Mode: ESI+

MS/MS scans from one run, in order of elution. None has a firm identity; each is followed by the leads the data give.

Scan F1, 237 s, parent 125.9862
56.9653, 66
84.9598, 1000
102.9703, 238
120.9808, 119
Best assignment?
Likely calcium adduct ion: CaC3H4NO2+.

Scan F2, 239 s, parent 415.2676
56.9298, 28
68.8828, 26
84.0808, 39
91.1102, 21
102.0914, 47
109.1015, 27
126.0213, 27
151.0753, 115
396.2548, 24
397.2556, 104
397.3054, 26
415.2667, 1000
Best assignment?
By mass alone: 109.1015 C8H13+, 102.0914 C5H12NO+, 84.0808 C5H10N+.

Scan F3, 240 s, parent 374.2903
70.0656, 73 "C4H8N+"
81.0699, 88 "C6H9+"
86.0967, 79 "C5H12N+"
88.0758, 1000 "C4H10NO+"
93.0704, 70 "C7H9+"
95.0854, 66 "C7H11+"
107.0859, 95 "C8H11+"
121.1013, 64 "C9H13+"
156.0774, 68
188.1644, 380 "C10H22NO2+"
219.1742, 80
333.0630, 467
355.2655, 60
374.2878, 62 "C20H40NO5+ (precursor)"
Best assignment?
Likely formula C20H39NO5 ([M+H]+, ion C20H40NO5+). This scan alone may not settle the call.

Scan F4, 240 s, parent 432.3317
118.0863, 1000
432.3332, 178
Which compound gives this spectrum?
By mass alone: 118.0863 C5H12NO2+. Tentative formulas, best first: C23H46NO6+ (77% of fragment height).

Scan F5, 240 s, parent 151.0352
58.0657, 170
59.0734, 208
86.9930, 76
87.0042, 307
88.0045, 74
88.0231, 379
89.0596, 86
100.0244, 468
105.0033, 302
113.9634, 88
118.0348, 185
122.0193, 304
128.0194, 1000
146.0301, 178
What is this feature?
Likely magnesium adduct ion: MgC5H7N2O2+.

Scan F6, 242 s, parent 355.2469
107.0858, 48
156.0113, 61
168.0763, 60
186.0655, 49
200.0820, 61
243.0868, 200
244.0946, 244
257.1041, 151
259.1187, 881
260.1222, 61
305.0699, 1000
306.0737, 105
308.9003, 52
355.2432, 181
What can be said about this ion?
The ion is C20H35O5+. This scan alone may not settle the call. Much of the strong signal is not assigned to this ion.

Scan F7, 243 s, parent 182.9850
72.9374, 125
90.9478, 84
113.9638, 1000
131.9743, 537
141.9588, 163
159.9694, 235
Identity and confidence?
Likely inorganic or metal-containing ion.

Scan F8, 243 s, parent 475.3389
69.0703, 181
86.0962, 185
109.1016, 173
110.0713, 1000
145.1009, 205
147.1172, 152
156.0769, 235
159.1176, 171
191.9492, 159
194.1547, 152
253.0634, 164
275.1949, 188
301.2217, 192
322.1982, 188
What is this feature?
By mass alone: 159.1176 C12H15+, 156.0769 C6H10N3O2+, 147.1172 C11H15+, 145.1009 C11H13+, 110.0713 C5H8N3+, 109.1016 C8H13+, 86.0962 C5H12N+, 69.0703 C5H9+.

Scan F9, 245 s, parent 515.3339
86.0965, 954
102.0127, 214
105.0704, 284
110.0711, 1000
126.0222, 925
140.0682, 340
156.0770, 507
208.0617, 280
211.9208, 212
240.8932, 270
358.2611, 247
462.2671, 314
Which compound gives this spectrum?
By mass alone: 156.0770 C6H10N3O2+, 110.0711 C5H8N3+, 105.0704 C8H9+, 86.0965 C5H12N+.

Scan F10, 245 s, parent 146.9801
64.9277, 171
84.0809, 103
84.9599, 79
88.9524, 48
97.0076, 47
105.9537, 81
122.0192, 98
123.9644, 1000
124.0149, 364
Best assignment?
Likely inorganic or metal-containing ion. This scan alone may not settle the call.

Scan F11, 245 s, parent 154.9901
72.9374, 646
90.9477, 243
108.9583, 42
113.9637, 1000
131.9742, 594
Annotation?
Likely inorganic or metal-containing ion.

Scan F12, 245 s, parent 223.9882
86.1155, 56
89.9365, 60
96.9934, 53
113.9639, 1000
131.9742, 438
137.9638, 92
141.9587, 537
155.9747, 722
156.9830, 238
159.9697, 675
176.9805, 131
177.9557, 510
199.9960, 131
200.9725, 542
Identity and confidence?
Likely inorganic or metal-containing ion.

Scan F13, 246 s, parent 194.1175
58.0656, 167 "C3H8N+"
135.0441, 602 "C8H7O2+ (C3H9N lost)"
194.1176, 1000 "C11H16NO2+ (precursor)"
Which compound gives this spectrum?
[M]+ of C11H16NO2; best candidate, uncertain: (4-carboxyphenyl)methyl-trimethylazanium, C[N+](C)(C)Cc1ccc(C(=O)O)cc1.
Candidates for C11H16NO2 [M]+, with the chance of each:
(4-carboxyphenyl)methyl-trimethylazanium, C[N+](C)(C)Cc1ccc(C(=O)O)cc1 (58%)
(3-carboxyphenyl)methyl-trimethylazanium, C[N+](C)(C)Cc1cccc(C(=O)O)c1 (6%)
something else (36%)

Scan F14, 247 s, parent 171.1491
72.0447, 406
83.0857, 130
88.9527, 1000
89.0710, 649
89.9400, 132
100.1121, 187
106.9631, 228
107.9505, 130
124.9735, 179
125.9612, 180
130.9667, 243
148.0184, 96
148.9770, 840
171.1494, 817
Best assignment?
Likely formula C9H18N2O ([M+H]+, ion C9H19N2O+). Much of the strong signal is not assigned to this ion.

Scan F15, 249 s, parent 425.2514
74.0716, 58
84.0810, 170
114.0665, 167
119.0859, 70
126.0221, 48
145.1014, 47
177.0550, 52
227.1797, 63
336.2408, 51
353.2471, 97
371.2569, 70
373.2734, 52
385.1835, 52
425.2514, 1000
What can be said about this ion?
By mass alone: 145.1014 C11H13+, 119.0859 C9H11+, 84.0810 C5H10N+, 74.0716 C2H8N3+.
